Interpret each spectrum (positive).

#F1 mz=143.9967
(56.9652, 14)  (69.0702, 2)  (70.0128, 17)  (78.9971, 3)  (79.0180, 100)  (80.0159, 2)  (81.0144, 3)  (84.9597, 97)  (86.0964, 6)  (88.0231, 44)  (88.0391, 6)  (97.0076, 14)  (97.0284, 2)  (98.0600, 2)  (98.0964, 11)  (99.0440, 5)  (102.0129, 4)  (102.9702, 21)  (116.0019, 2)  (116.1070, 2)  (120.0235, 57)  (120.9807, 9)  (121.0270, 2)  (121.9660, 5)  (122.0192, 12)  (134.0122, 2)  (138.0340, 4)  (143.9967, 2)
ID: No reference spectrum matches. Formula: undetermined. By mass alone: 79.0180 C5H3O+. Observed at 4.7 min.

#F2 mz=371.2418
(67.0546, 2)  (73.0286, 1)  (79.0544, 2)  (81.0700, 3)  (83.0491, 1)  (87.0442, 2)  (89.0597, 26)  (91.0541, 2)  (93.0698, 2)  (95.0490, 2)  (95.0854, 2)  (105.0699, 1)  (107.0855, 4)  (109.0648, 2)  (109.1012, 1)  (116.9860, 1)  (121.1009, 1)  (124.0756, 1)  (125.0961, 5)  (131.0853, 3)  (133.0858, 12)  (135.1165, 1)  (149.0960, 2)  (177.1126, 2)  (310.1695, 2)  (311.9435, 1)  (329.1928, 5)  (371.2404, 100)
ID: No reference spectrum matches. Candidate ion formulas, none certain: C20H35O6+ 0.53. By mass alone: 125.0961 C8H13O+, 107.0855 C8H11+, 89.0597 C4H9O2+. Commonly read as 89.0597 (polyethylene glycol unit), though other structures fit. Observed at 4.7 min.

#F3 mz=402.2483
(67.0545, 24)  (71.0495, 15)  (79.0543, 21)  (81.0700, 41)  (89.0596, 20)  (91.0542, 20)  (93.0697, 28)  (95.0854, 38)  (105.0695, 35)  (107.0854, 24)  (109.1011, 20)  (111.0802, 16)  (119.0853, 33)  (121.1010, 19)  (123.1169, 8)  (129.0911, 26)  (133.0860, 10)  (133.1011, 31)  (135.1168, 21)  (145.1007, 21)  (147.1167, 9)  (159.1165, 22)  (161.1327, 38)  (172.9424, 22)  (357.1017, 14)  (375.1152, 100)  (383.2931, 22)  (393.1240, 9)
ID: Tentative composition C20H36NO7+. A better scan would help confirm this. (p = 0.70). Observed at 4.8 min.

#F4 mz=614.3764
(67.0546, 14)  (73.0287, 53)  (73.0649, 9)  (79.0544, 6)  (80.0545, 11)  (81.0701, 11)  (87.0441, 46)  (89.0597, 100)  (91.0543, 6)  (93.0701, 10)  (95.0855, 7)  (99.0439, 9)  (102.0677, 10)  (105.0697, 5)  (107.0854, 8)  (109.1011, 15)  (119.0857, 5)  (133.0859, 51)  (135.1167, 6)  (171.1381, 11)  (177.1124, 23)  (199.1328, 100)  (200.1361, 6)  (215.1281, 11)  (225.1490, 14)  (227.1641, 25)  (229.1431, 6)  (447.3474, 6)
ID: Tentative composition C28H56NO13+. Another ion of the same compound would help confirm this. (p = 0.57). Observed at 4.8 min.

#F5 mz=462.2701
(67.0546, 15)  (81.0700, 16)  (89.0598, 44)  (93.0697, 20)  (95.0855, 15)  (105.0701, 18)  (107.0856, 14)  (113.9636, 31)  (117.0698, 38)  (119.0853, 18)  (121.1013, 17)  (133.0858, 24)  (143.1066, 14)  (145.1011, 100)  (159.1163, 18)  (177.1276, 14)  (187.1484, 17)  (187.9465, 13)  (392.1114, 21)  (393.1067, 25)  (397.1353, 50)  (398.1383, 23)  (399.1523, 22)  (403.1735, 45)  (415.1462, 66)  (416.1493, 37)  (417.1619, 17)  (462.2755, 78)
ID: Tentative composition C22H40NO9+. This spectrum alone may not be enough to confirm it. (p = 0.55). Observed at 4.8 min.

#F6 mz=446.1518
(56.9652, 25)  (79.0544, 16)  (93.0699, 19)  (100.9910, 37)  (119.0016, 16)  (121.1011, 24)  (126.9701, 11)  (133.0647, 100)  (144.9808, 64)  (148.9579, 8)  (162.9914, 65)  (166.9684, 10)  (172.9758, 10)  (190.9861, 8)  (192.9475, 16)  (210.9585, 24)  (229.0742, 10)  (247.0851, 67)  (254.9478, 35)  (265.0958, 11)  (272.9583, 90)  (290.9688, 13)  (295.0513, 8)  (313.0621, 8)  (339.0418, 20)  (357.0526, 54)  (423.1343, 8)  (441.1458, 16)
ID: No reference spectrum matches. Formula: undetermined. By mass alone: 121.1011 C9H13+, 93.0699 C7H9+, 79.0544 C6H7+. Observed at 4.8 min.

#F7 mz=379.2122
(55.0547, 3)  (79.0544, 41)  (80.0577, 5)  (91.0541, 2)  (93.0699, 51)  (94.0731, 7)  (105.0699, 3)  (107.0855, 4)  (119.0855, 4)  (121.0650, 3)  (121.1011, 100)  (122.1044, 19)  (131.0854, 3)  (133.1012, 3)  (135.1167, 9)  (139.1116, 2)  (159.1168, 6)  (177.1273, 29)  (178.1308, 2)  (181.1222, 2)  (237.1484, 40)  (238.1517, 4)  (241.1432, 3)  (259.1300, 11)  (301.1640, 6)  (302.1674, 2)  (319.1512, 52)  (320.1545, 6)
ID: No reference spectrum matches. Formula: undetermined. By mass alone: 121.1011 C9H13+, 93.0699 C7H9+, 79.0544 C6H7+. Observed at 4.8 min.

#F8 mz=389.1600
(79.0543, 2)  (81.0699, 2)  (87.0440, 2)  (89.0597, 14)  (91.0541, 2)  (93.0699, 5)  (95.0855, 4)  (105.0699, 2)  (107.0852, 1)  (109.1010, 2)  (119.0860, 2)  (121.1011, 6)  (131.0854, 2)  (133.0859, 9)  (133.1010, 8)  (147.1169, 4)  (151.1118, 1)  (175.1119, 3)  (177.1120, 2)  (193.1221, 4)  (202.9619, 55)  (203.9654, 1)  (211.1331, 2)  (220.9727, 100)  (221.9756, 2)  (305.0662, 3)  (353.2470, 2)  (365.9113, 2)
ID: Tentative composition C16H30NaO7S+. (p = 0.56). Observed at 4.8 min.
Chance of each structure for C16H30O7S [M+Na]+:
  1,4-di(hexan-2-yloxy)-1,4-dioxobutane-2-sulfonic acid, CCCCC(C)OC(=O)CC(C(=O)OC(C)CCCC)S(=O)(=O)O, p=10%
  CC(C)CC(C)OC(=O)CC(C(=O)OC(C)CC(C)C)S(=O)(=O)O, p=5%
  other, p=85%

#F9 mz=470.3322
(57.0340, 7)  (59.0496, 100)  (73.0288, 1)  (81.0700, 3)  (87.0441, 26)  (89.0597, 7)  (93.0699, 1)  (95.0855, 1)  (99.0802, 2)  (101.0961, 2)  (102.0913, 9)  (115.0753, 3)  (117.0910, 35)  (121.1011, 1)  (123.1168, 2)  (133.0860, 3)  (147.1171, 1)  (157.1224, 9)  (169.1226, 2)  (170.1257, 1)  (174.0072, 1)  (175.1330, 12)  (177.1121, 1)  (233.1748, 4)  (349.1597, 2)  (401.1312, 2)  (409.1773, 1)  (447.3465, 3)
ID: Tentative composition C22H48NO9+. (p = 0.72). Observed at 4.8 min.

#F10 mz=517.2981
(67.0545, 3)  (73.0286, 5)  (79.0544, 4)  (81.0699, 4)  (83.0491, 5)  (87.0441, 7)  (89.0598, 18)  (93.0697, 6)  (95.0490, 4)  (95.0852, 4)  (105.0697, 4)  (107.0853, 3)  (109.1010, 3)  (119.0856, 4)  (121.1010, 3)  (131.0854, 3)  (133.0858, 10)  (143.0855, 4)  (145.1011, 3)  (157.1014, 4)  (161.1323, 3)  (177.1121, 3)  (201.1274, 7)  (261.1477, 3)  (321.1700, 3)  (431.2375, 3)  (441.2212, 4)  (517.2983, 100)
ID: C24H46NaO10+; most likely C24H46O10 as [M+Na]+. No structure assigned. Another ion of the same compound would help confirm this. (p = 0.85). Observed at 4.9 min.

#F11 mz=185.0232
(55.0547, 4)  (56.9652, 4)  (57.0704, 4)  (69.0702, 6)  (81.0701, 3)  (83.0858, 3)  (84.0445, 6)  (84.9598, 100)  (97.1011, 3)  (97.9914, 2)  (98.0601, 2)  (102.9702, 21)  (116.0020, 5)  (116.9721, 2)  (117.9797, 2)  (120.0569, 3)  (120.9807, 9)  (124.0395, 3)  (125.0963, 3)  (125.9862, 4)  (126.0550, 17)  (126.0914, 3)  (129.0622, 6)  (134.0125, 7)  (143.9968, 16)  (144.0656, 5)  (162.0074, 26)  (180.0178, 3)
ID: Reads as calcium adduct ion (CaC5H9N2O3+). (p = 0.68). Observed at 4.9 min.

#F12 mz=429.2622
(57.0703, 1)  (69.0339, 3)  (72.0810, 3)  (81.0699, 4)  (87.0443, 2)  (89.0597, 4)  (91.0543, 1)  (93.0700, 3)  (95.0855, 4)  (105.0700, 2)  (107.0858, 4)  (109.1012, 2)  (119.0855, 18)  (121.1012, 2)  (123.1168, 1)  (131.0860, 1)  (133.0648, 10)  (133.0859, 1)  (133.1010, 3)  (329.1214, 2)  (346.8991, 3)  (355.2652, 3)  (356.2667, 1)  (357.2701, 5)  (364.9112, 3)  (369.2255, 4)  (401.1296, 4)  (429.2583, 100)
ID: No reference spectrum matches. Formula: undetermined. By mass alone: 119.0855 C9H11+, 89.0597 C4H9O2+, 81.0699 C6H9+. Commonly read as 89.0597 (polyethylene glycol unit), though other structures fit. Observed at 4.9 min.

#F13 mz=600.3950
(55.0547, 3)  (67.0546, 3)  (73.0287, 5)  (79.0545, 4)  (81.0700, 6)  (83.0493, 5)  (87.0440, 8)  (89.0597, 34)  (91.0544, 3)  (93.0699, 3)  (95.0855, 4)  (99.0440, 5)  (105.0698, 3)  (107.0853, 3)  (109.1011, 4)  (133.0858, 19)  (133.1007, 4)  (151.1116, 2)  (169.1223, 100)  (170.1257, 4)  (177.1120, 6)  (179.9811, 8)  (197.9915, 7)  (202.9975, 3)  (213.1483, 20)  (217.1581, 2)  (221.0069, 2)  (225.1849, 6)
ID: C28H58NO12+; most likely C28H54O12 as [M+NH4]+. No structure assigned. (p = 0.89). Observed at 4.9 min.

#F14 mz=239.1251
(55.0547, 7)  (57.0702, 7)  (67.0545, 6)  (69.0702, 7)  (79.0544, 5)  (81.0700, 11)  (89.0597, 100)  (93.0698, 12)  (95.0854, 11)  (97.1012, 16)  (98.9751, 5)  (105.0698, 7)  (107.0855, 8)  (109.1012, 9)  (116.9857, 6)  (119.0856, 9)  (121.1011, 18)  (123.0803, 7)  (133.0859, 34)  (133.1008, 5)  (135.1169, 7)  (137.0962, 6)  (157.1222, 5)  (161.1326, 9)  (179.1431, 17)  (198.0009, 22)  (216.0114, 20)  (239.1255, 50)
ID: C11H20NaO4+; most likely C11H20O4 as [M+Na]+. No structure assigned. (p = 0.75). Observed at 4.9 min.

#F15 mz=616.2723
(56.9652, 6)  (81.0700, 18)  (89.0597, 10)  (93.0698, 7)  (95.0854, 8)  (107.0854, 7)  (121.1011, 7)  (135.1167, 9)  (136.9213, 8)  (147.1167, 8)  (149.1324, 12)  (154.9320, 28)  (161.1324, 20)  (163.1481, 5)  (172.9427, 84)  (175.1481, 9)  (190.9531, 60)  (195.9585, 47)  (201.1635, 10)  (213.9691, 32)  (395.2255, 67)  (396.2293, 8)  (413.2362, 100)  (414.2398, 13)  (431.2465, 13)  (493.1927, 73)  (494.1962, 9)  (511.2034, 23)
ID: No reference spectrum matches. Formula: undetermined. By mass alone: 161.1324 C12H17+, 149.1324 C11H17+, 81.0700 C6H9+. Observed at 5.0 min.

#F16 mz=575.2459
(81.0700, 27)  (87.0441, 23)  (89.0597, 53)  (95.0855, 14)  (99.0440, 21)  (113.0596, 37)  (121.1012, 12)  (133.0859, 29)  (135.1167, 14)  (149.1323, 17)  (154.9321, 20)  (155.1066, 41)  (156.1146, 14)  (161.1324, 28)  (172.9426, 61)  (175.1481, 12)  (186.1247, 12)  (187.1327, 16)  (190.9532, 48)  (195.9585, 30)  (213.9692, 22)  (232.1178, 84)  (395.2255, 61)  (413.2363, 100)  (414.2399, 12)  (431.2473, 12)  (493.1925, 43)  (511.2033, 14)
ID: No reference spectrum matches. Formula: undetermined. By mass alone: 155.1066 C9H15O2+, 113.0596 C6H9O2+, 89.0597 C4H9O2+. Commonly read as 89.0597 (polyethylene glycol unit), though other structures fit. Observed at 5.0 min.

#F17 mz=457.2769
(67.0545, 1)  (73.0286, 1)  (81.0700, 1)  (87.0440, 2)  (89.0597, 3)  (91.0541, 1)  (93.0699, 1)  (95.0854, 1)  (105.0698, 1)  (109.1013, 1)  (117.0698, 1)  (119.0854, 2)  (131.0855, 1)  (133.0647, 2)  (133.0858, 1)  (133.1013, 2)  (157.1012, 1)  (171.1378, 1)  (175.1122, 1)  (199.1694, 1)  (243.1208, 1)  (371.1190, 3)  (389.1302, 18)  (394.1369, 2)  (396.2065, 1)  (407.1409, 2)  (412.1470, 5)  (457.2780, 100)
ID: Tentative composition C22H42NaO8+. Another ion of the same compound would help confirm this. Observed at 5.0 min.

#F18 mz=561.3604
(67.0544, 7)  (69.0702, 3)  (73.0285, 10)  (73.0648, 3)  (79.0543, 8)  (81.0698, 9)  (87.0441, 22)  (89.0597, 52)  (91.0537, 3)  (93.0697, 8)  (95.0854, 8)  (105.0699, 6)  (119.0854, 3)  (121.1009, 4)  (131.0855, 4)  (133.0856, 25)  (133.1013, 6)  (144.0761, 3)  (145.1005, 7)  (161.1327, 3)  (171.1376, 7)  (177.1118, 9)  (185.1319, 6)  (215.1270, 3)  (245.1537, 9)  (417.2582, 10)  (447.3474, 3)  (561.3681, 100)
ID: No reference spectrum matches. Candidate ion formulas, none certain: C25H49N6O8+ 0.81. Top candidate: [M+H]+ of C25H48N6O8. By mass alone: 89.0597 C4H9O2+, 87.0441 C4H7O2+, 73.0285 C3H5O2+. Commonly read as 89.0597 (polyethylene glycol unit), though other structures fit. Observed at 5.0 min.

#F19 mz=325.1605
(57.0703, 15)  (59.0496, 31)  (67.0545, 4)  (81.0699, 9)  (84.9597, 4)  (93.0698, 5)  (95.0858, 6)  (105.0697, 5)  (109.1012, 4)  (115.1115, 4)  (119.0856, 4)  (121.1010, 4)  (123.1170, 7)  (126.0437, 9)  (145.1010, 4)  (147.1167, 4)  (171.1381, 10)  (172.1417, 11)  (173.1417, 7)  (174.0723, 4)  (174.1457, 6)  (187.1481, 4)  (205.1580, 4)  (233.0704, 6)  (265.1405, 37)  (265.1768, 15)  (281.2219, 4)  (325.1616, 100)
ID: Tentative composition C15H26NaO6+. This spectrum alone may not be enough to confirm it. (p = 0.52). Observed at 5.1 min.

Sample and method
Source: Homo sapiens
Instrument: Q Exactive
Study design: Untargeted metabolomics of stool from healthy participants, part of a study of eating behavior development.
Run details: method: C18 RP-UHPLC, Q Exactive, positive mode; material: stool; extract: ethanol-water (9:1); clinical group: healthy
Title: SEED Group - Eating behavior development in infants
